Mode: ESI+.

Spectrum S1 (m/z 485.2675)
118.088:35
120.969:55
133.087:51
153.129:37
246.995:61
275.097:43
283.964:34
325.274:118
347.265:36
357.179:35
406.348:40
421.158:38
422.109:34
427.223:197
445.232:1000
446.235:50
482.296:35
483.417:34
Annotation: Candidate ion formulas, none certain: C25H42O7P+ (52% of fragment height). Eluted at 6.6 min.

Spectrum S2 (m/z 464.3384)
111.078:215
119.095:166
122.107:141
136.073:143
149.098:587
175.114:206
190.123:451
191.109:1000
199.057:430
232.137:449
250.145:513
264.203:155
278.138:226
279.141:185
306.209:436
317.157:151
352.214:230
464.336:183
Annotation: Unknown. Eluted at 9.0 min.

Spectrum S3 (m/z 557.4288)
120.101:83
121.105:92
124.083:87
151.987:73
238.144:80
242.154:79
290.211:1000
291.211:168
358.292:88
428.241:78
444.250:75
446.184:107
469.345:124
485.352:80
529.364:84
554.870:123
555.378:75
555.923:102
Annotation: Fragments with one fitting formula: 120.101 C5H14NO2+. Eluted at 7.8 min.

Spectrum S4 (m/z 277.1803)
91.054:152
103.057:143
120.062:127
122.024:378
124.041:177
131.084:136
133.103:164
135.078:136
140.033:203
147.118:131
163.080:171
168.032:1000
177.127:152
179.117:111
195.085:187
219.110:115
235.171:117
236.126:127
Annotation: Ion formula probably C17H25O3+. Much of the strong signal is not assigned to this ion. Eluted at 7.2 min.

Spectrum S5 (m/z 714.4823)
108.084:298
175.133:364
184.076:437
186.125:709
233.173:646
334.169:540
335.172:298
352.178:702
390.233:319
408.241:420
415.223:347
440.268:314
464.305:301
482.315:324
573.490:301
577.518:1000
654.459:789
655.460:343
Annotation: Mass differences fit C2H4O2 to 654.459. Eluted at 9.4 min.

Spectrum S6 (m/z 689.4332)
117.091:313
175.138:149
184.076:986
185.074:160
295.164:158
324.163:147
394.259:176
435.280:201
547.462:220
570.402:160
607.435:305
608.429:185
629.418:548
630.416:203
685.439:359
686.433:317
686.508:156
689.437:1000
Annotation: Not annotated. Eluted at 9.0 min.

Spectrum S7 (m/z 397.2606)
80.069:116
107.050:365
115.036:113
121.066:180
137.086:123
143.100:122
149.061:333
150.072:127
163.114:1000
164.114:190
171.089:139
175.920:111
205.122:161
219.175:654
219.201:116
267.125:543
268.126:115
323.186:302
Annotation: Ion formula probably C22H37O6+. Much of the strong signal is not assigned to this ion. Eluted at 5.8 min.

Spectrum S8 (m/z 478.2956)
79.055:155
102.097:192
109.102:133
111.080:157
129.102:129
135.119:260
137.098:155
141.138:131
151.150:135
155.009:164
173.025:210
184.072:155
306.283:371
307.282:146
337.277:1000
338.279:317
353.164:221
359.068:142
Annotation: Ion formula C23H45NO7P+; adduct and structure open. A better scan would help confirm this. Eluted at 6.5 min.

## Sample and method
Organism listed for the study: Homo sapiens
Instrument: maXis
Preparation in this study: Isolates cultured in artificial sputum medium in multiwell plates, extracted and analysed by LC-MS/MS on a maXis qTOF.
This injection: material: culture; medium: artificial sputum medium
Data set: CF Strains ASM Media
